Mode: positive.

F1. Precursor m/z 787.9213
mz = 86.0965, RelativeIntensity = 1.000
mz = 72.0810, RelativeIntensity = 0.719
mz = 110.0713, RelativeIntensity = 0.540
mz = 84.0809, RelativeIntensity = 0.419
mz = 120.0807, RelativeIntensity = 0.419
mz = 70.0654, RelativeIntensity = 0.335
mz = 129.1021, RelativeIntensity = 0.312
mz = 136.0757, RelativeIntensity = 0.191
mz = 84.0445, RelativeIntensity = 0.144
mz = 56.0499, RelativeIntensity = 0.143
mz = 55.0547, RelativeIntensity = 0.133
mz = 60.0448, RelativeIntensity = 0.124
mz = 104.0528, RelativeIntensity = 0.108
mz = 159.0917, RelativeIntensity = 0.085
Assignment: Small ions: 159.0917 C10H11N2+, 136.0757 C8H10NO+, 129.1021 C6H13N2O+, 120.0807 C8H10N+, 110.0713 C5H8N3+, 86.0965 C5H12N+, 84.0809 C5H10N+, 84.0445 C4H6NO+, 72.0810 C4H10N+, 70.0654 C4H8N+, 60.0448 C2H6NO+, 56.0499 C3H6N+, 55.0547 C4H7+. No formula scored well. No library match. Elutes at 4.7 min.

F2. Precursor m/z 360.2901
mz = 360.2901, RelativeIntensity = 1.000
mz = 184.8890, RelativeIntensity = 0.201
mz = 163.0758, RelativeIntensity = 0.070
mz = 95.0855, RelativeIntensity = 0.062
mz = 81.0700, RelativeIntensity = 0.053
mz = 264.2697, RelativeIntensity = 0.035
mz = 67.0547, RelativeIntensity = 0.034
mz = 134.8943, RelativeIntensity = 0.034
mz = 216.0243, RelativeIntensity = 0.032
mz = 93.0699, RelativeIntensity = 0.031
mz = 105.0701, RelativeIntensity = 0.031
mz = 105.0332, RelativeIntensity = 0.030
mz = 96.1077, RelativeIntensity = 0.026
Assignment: Tentative composition C23H38NO2+. This ion alone may not settle the call. Elutes at 8.8 min.
Peak formulas, by exact mass: m/z 360.2901 C23H38NO2+ (precursor) | m/z 264.2697 C18H34N+ (C5H4O2 lost) | m/z 163.0758 C10H11O2+ (C13H27N lost) | m/z 105.0701 C8H9+ | m/z 105.0332 C7H5O+ | m/z 95.0855 C7H11+ | m/z 93.0699 C7H9+ | m/z 81.0700 C6H9+ | m/z 67.0547 C5H7+

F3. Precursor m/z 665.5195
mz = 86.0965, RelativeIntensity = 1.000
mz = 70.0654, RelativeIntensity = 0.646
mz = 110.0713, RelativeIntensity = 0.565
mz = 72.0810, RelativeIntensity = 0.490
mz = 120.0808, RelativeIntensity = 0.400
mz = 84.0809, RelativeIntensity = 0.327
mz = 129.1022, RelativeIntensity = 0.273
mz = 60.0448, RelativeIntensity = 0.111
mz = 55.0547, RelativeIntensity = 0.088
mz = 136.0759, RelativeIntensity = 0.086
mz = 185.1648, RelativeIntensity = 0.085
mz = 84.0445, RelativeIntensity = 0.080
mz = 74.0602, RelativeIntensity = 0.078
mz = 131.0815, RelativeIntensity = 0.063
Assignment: Small ions: 136.0759 C8H10NO+, 131.0815 C5H11N2O2+, 129.1022 C6H13N2O+, 120.0808 C8H10N+, 110.0713 C5H8N3+, 86.0965 C5H12N+, 84.0809 C5H10N+, 84.0445 C4H6NO+, 74.0602 C3H8NO+, 72.0810 C4H10N+, 70.0654 C4H8N+, 60.0448 C2H6NO+, 55.0547 C4H7+. No formula scored well. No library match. Elutes at 4.4 min.

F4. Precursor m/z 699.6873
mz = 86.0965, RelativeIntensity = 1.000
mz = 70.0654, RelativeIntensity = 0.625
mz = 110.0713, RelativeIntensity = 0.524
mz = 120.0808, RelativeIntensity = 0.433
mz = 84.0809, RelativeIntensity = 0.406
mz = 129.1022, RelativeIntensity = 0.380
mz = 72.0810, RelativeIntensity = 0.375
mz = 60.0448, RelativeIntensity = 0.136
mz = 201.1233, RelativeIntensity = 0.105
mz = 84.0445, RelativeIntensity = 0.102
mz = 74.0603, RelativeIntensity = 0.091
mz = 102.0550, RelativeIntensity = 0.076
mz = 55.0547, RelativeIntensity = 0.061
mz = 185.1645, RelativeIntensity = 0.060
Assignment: Small ions: 129.1022 C6H13N2O+, 120.0808 C8H10N+, 110.0713 C5H8N3+, 102.0550 C4H8NO2+, 86.0965 C5H12N+, 84.0809 C5H10N+, 84.0445 C4H6NO+, 74.0603 C3H8NO+, 72.0810 C4H10N+, 70.0654 C4H8N+, 60.0448 C2H6NO+, 55.0547 C4H7+. No formula scored well. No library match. Elutes at 4.4 min.

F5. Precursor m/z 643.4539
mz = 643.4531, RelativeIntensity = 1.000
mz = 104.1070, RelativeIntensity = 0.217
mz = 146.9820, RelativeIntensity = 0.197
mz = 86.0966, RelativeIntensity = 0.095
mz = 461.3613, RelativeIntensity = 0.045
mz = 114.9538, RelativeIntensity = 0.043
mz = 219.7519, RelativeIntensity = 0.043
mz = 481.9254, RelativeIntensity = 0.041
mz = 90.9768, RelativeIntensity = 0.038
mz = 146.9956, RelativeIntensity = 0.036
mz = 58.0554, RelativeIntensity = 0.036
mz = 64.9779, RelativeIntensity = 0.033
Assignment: Small ions: 104.1070 C5H14NO+, 86.0966 C5H12N+. No formula scored well. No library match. Elutes at 8.3 min.

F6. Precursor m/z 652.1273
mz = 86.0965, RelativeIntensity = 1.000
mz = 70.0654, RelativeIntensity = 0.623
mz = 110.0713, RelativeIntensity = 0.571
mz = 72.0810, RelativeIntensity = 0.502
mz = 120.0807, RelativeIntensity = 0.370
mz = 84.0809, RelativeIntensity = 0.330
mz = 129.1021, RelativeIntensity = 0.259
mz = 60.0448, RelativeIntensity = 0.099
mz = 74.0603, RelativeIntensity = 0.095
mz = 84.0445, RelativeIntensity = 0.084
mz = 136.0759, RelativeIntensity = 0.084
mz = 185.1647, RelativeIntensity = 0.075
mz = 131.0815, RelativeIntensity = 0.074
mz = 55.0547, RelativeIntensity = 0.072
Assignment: Small ions: 136.0759 C8H10NO+, 131.0815 C5H11N2O2+, 129.1021 C6H13N2O+, 120.0807 C8H10N+, 110.0713 C5H8N3+, 86.0965 C5H12N+, 84.0809 C5H10N+, 84.0445 C4H6NO+, 74.0603 C3H8NO+, 72.0810 C4H10N+, 70.0654 C4H8N+, 60.0448 C2H6NO+, 55.0547 C4H7+. No formula scored well. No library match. Elutes at 4.4 min.

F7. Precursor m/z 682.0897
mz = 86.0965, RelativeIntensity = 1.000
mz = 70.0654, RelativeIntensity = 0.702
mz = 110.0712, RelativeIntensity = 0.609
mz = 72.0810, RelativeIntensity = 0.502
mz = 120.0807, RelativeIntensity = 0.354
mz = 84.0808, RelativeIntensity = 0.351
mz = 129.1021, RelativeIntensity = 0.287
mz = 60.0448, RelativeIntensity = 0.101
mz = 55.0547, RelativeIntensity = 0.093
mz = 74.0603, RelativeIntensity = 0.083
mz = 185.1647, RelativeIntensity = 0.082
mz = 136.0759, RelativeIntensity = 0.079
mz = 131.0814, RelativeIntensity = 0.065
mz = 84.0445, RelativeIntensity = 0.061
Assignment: Small ions: 136.0759 C8H10NO+, 131.0814 C5H11N2O2+, 129.1021 C6H13N2O+, 120.0807 C8H10N+, 110.0712 C5H8N3+, 86.0965 C5H12N+, 84.0808 C5H10N+, 84.0445 C4H6NO+, 74.0603 C3H8NO+, 72.0810 C4H10N+, 70.0654 C4H8N+, 60.0448 C2H6NO+, 55.0547 C4H7+. No formula scored well. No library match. Elutes at 4.4 min.

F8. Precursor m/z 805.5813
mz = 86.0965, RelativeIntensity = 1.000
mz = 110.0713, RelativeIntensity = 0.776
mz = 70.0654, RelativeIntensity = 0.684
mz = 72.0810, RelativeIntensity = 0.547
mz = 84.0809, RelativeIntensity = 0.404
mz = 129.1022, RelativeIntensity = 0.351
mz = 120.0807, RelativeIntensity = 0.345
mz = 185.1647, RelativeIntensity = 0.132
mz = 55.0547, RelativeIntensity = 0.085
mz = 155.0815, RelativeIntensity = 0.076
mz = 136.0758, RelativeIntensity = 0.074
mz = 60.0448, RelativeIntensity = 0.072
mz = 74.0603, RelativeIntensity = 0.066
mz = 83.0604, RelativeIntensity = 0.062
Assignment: Small ions: 155.0815 C7H11N2O2+, 136.0758 C8H10NO+, 129.1022 C6H13N2O+, 120.0807 C8H10N+, 110.0713 C5H8N3+, 86.0965 C5H12N+, 84.0809 C5H10N+, 83.0604 C4H7N2+, 74.0603 C3H8NO+, 72.0810 C4H10N+, 70.0654 C4H8N+, 60.0448 C2H6NO+, 55.0547 C4H7+. No formula scored well. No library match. Elutes at 4.4 min.

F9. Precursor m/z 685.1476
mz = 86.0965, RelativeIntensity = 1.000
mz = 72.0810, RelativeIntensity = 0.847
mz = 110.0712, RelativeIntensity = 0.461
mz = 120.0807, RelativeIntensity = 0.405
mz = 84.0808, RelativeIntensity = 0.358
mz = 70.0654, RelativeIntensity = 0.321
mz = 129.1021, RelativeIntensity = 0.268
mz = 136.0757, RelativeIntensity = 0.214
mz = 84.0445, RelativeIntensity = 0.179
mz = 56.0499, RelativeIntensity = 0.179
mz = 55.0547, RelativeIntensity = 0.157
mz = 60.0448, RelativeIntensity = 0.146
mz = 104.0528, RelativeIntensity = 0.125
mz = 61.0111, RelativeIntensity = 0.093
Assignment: Small ions: 136.0757 C8H10NO+, 129.1021 C6H13N2O+, 120.0807 C8H10N+, 110.0712 C5H8N3+, 86.0965 C5H12N+, 84.0808 C5H10N+, 84.0445 C4H6NO+, 72.0810 C4H10N+, 70.0654 C4H8N+, 60.0448 C2H6NO+, 56.0499 C3H6N+, 55.0547 C4H7+. No formula scored well. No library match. Elutes at 4.6 min.

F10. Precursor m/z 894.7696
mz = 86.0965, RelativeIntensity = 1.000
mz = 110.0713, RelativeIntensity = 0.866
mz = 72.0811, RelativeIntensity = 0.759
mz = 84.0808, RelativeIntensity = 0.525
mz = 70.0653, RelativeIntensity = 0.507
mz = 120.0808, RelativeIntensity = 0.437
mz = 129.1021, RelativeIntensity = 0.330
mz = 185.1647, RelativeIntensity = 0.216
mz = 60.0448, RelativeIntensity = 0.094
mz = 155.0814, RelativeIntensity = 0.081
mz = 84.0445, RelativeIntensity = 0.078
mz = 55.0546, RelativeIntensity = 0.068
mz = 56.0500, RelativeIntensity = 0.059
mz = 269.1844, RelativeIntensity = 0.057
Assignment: Small ions: 155.0814 C7H11N2O2+, 129.1021 C6H13N2O+, 120.0808 C8H10N+, 110.0713 C5H8N3+, 86.0965 C5H12N+, 84.0808 C5H10N+, 84.0445 C4H6NO+, 72.0811 C4H10N+, 70.0653 C4H8N+, 60.0448 C2H6NO+, 56.0500 C3H6N+, 55.0546 C4H7+. No formula scored well. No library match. Elutes at 5.1 min.

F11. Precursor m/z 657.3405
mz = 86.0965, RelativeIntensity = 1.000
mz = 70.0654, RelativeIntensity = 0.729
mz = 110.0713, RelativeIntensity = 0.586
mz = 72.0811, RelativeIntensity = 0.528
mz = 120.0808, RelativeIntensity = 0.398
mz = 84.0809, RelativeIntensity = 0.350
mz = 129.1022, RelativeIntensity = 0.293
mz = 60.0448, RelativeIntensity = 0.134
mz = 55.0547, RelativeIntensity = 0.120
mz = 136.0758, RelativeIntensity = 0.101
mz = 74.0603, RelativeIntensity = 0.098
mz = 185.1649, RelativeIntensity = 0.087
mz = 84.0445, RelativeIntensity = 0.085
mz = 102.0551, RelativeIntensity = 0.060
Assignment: Small ions: 136.0758 C8H10NO+, 129.1022 C6H13N2O+, 120.0808 C8H10N+, 110.0713 C5H8N3+, 102.0551 C4H8NO2+, 86.0965 C5H12N+, 84.0809 C5H10N+, 84.0445 C4H6NO+, 74.0603 C3H8NO+, 72.0811 C4H10N+, 70.0654 C4H8N+, 60.0448 C2H6NO+, 55.0547 C4H7+. No formula scored well. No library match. Elutes at 4.5 min.

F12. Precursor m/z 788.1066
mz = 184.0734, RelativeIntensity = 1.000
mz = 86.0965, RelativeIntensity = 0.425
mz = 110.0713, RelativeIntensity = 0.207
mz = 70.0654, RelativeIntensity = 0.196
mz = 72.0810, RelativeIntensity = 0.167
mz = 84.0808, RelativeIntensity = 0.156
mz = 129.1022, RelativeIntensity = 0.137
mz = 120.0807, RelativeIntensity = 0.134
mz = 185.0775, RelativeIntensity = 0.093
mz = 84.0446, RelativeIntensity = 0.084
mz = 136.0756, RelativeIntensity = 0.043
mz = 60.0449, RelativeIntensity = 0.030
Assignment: Small ions: 129.1022 C6H13N2O+, 120.0807 C8H10N+, 110.0713 C5H8N3+, 86.0965 C5H12N+, 84.0808 C5H10N+, 84.0446 C4H6NO+, 72.0810 C4H10N+, 70.0654 C4H8N+. No formula scored well. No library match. Elutes at 5.3 min.

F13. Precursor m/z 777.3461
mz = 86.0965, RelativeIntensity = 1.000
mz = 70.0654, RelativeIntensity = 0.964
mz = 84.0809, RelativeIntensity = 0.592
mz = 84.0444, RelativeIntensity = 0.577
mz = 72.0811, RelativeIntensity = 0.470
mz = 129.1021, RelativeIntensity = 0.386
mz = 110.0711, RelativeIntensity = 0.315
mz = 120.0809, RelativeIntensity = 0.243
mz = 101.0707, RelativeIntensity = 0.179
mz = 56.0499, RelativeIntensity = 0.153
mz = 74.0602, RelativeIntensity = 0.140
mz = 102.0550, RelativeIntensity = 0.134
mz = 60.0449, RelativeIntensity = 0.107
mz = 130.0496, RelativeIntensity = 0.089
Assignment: Small ions: 130.0496 C5H8NO3+, 129.1021 C6H13N2O+, 120.0809 C8H10N+, 110.0711 C5H8N3+, 102.0550 C4H8NO2+, 101.0707 C4H9N2O+, 86.0965 C5H12N+, 84.0809 C5H10N+, 84.0444 C4H6NO+, 74.0602 C3H8NO+, 72.0811 C4H10N+, 70.0654 C4H8N+, 60.0449 C2H6NO+, 56.0499 C3H6N+. No formula scored well. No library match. Elutes at 5.3 min.

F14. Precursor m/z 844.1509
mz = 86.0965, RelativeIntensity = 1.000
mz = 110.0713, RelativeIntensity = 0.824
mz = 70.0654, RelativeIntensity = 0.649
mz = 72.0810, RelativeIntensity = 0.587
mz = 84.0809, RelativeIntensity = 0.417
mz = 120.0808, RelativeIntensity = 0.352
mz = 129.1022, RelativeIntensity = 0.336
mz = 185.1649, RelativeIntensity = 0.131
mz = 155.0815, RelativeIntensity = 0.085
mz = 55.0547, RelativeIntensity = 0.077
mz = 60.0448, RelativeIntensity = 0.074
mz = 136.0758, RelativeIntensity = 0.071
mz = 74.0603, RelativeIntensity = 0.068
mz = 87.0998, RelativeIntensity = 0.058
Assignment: Small ions: 155.0815 C7H11N2O2+, 136.0758 C8H10NO+, 129.1022 C6H13N2O+, 120.0808 C8H10N+, 110.0713 C5H8N3+, 86.0965 C5H12N+, 84.0809 C5H10N+, 74.0603 C3H8NO+, 72.0810 C4H10N+, 70.0654 C4H8N+, 60.0448 C2H6NO+, 55.0547 C4H7+. No formula scored well. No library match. Elutes at 4.4 min.

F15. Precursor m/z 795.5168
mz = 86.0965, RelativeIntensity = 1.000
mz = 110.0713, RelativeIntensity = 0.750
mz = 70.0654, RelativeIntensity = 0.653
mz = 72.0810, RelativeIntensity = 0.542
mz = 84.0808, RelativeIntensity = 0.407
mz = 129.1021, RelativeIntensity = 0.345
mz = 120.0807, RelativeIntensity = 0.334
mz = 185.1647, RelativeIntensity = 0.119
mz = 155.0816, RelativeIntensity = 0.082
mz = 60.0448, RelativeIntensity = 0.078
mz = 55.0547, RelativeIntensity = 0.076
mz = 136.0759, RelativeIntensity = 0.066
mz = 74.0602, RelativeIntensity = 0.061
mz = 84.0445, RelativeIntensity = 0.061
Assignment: Small ions: 155.0816 C7H11N2O2+, 136.0759 C8H10NO+, 129.1021 C6H13N2O+, 120.0807 C8H10N+, 110.0713 C5H8N3+, 86.0965 C5H12N+, 84.0808 C5H10N+, 84.0445 C4H6NO+, 74.0602 C3H8NO+, 72.0810 C4H10N+, 70.0654 C4H8N+, 60.0448 C2H6NO+, 55.0547 C4H7+. No formula scored well. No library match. Elutes at 4.4 min.

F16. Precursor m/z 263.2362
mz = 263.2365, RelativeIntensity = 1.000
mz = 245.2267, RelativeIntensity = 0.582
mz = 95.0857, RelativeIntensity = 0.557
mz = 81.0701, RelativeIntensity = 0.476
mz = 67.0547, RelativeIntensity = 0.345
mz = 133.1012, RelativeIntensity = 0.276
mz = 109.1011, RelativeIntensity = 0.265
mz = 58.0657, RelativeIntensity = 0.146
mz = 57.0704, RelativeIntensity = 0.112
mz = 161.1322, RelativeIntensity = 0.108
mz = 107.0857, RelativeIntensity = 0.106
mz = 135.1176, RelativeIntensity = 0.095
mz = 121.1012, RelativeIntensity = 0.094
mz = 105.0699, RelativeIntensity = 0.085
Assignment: Composition C18H31O+; not identified further. Elutes at 8.9 min.
Peak formulas, by exact mass: m/z 263.2365 C18H31O+ (precursor) | m/z 245.2267 C18H29+ (H2O lost) | m/z 161.1322 C12H17+ (C6H14O lost) | m/z 135.1176 C10H15+ (C8H16O lost) | m/z 133.1012 C10H13+ (C8H18O lost) | m/z 121.1012 C9H13+ (C9H18O lost) | m/z 109.1011 C8H13+ (C10H18O lost) | m/z 107.0857 C8H11+ (C10H20O lost) | m/z 105.0699 C8H9+ (C10H22O lost) | m/z 95.0857 C7H11+ (C11H20O lost) | m/z 81.0701 C6H9+ (C12H22O lost) | m/z 67.0547 C5H7+ (C13H24O lost) | m/z 57.0704 C4H9+

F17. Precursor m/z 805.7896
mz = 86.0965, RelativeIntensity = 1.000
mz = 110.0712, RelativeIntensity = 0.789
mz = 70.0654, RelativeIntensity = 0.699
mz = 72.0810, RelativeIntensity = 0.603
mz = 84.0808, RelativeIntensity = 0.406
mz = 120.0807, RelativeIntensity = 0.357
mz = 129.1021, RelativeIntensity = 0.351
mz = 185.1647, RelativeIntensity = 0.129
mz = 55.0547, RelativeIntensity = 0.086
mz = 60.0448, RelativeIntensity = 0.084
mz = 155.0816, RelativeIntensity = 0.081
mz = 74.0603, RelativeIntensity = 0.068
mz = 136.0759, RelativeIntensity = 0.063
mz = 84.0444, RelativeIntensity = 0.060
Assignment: Small ions: 155.0816 C7H11N2O2+, 136.0759 C8H10NO+, 129.1021 C6H13N2O+, 120.0807 C8H10N+, 110.0712 C5H8N3+, 86.0965 C5H12N+, 84.0808 C5H10N+, 84.0444 C4H6NO+, 74.0603 C3H8NO+, 72.0810 C4H10N+, 70.0654 C4H8N+, 60.0448 C2H6NO+, 55.0547 C4H7+. No formula scored well. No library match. Elutes at 4.4 min.

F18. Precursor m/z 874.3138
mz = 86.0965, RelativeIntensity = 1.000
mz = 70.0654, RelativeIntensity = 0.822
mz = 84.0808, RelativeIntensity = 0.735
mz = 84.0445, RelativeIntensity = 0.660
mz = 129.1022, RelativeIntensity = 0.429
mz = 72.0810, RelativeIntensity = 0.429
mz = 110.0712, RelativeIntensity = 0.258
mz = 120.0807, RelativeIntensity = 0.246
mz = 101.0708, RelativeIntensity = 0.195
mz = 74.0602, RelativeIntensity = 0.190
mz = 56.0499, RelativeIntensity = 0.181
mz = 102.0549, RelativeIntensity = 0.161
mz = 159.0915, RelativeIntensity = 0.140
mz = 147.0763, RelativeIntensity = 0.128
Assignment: Small ions: 159.0915 C10H11N2+, 147.0763 C5H11N2O3+, 129.1022 C6H13N2O+, 120.0807 C8H10N+, 110.0712 C5H8N3+, 102.0549 C4H8NO2+, 101.0708 C4H9N2O+, 86.0965 C5H12N+, 84.0808 C5H10N+, 84.0445 C4H6NO+, 74.0602 C3H8NO+, 72.0810 C4H10N+, 70.0654 C4H8N+, 56.0499 C3H6N+. No formula scored well. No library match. Elutes at 5.5 min.

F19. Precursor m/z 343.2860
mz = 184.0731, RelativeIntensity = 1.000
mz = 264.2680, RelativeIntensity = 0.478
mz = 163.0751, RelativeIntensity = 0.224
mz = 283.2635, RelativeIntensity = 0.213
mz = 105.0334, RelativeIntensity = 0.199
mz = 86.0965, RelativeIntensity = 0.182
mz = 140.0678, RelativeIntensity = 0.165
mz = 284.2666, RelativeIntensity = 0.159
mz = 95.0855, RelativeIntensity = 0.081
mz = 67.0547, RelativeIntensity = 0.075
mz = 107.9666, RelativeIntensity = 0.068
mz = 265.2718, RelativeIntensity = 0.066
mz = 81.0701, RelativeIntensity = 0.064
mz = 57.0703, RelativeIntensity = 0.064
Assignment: Small ions: 95.0855 C7H11+, 86.0965 C5H12N+, 81.0701 C6H9+, 67.0547 C5H7+, 57.0703 C4H9+. No formula scored well. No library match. Elutes at 8.6 min.

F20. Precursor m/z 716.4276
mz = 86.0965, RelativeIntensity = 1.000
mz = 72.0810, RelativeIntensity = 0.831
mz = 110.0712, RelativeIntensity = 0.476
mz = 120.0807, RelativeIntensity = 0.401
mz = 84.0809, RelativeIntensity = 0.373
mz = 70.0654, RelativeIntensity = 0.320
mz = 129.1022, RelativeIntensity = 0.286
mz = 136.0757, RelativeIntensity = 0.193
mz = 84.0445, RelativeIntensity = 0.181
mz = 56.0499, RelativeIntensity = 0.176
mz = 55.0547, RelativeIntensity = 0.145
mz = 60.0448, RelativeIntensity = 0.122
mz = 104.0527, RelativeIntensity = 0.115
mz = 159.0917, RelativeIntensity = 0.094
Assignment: Small ions: 159.0917 C10H11N2+, 136.0757 C8H10NO+, 129.1022 C6H13N2O+, 120.0807 C8H10N+, 110.0712 C5H8N3+, 86.0965 C5H12N+, 84.0809 C5H10N+, 84.0445 C4H6NO+, 72.0810 C4H10N+, 70.0654 C4H8N+, 60.0448 C2H6NO+, 56.0499 C3H6N+, 55.0547 C4H7+. No formula scored well. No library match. Elutes at 4.6 min.

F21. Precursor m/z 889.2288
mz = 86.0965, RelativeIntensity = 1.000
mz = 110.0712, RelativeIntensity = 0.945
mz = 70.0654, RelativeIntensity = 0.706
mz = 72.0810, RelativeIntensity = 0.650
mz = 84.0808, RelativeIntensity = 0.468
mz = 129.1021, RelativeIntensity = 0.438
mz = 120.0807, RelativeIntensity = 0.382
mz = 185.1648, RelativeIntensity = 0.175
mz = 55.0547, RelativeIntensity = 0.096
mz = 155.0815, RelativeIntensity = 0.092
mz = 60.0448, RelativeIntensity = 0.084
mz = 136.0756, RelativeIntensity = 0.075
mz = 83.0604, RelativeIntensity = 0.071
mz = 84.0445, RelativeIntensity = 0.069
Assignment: Small ions: 155.0815 C7H11N2O2+, 136.0756 C8H10NO+, 129.1021 C6H13N2O+, 120.0807 C8H10N+, 110.0712 C5H8N3+, 86.0965 C5H12N+, 84.0808 C5H10N+, 84.0445 C4H6NO+, 83.0604 C4H7N2+, 72.0810 C4H10N+, 70.0654 C4H8N+, 60.0448 C2H6NO+, 55.0547 C4H7+. No formula scored well. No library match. Elutes at 4.5 min.

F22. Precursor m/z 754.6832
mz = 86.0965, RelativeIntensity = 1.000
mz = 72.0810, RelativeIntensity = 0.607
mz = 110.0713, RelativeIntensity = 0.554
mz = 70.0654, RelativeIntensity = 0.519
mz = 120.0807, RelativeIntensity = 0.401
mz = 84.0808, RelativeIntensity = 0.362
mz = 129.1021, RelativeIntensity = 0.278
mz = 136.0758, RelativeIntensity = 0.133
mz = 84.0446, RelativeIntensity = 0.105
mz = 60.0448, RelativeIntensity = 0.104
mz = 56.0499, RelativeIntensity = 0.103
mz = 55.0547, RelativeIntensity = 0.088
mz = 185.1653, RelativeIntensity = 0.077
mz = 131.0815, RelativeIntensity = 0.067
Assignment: Small ions: 136.0758 C8H10NO+, 131.0815 C5H11N2O2+, 129.1021 C6H13N2O+, 120.0807 C8H10N+, 110.0713 C5H8N3+, 86.0965 C5H12N+, 84.0808 C5H10N+, 84.0446 C4H6NO+, 72.0810 C4H10N+, 70.0654 C4H8N+, 60.0448 C2H6NO+, 56.0499 C3H6N+, 55.0547 C4H7+. No formula scored well. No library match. Elutes at 4.7 min.

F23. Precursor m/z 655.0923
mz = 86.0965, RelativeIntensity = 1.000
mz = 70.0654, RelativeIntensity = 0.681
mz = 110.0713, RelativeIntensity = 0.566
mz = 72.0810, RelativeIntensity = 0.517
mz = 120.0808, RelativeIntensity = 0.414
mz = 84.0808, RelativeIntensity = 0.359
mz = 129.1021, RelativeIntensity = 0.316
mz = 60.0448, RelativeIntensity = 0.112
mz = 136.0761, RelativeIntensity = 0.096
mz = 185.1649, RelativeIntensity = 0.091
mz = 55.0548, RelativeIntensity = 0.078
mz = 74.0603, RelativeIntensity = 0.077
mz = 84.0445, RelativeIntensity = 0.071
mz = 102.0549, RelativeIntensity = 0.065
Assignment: Small ions: 136.0761 C8H10NO+, 129.1021 C6H13N2O+, 120.0808 C8H10N+, 110.0713 C5H8N3+, 102.0549 C4H8NO2+, 86.0965 C5H12N+, 84.0808 C5H10N+, 84.0445 C4H6NO+, 74.0603 C3H8NO+, 72.0810 C4H10N+, 70.0654 C4H8N+, 60.0448 C2H6NO+, 55.0548 C4H7+. No formula scored well. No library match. Elutes at 4.5 min.

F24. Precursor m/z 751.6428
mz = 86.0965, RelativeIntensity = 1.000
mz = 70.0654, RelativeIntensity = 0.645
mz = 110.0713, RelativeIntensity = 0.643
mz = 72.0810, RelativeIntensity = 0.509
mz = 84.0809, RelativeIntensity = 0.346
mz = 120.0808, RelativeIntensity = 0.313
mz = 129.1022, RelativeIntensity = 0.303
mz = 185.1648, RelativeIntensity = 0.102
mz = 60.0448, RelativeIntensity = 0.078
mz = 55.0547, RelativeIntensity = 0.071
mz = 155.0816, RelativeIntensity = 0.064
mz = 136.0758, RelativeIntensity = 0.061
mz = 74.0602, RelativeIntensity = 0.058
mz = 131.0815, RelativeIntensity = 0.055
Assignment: Small ions: 155.0816 C7H11N2O2+, 136.0758 C8H10NO+, 131.0815 C5H11N2O2+, 129.1022 C6H13N2O+, 120.0808 C8H10N+, 110.0713 C5H8N3+, 86.0965 C5H12N+, 84.0809 C5H10N+, 74.0602 C3H8NO+, 72.0810 C4H10N+, 70.0654 C4H8N+, 60.0448 C2H6NO+, 55.0547 C4H7+. No formula scored well. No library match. Elutes at 4.4 min.

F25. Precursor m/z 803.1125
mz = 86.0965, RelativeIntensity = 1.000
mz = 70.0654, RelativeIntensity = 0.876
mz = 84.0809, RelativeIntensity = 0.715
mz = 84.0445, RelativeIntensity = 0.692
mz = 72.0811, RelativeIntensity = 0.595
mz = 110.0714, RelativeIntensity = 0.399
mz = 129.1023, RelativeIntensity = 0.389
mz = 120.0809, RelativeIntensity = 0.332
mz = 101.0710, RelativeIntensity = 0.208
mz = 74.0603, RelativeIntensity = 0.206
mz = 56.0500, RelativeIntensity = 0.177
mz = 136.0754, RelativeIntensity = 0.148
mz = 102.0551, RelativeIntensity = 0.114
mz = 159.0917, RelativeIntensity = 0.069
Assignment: Small ions: 159.0917 C10H11N2+, 129.1023 C6H13N2O+, 120.0809 C8H10N+, 110.0714 C5H8N3+, 102.0551 C4H8NO2+, 101.0710 C4H9N2O+, 86.0965 C5H12N+, 84.0809 C5H10N+, 84.0445 C4H6NO+, 74.0603 C3H8NO+, 72.0811 C4H10N+, 70.0654 C4H8N+, 56.0500 C3H6N+. No formula scored well. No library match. Elutes at 5.4 min.

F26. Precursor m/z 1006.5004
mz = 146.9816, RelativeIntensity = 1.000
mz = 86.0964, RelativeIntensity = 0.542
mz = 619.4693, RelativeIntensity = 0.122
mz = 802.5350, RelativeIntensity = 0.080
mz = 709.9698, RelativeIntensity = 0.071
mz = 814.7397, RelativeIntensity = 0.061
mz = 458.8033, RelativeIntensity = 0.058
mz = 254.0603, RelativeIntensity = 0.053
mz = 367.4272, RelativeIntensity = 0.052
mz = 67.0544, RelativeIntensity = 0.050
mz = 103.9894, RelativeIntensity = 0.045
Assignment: Small ions: 86.0964 C5H12N+, 67.0544 C5H7+. No formula scored well. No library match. Elutes at 9.0 min.

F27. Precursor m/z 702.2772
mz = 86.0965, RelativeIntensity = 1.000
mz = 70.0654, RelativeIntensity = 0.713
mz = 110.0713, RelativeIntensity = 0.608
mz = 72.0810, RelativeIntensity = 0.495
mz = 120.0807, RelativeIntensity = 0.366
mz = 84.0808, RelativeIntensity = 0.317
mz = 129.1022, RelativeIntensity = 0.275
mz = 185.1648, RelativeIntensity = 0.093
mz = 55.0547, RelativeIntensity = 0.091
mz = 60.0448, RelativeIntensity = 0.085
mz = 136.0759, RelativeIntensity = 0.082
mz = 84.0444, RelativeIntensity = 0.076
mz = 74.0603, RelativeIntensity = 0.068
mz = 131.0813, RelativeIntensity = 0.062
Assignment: Small ions: 136.0759 C8H10NO+, 131.0813 C5H11N2O2+, 129.1022 C6H13N2O+, 120.0807 C8H10N+, 110.0713 C5H8N3+, 86.0965 C5H12N+, 84.0808 C5H10N+, 84.0444 C4H6NO+, 74.0603 C3H8NO+, 72.0810 C4H10N+, 70.0654 C4H8N+, 60.0448 C2H6NO+, 55.0547 C4H7+. No formula scored well. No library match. Elutes at 4.4 min.

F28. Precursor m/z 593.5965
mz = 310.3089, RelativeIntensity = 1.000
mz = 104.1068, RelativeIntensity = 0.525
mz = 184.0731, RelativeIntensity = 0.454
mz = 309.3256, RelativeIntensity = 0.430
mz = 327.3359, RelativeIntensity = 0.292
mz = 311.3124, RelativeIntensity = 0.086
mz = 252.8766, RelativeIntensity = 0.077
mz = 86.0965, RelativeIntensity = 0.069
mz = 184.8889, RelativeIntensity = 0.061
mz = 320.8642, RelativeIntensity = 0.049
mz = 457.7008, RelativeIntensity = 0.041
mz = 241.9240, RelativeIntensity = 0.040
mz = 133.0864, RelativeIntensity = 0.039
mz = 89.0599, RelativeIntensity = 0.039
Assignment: Small ions: 104.1068 C5H14NO+, 86.0965 C5H12N+. No formula scored well. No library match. Elutes at 8.9 min.
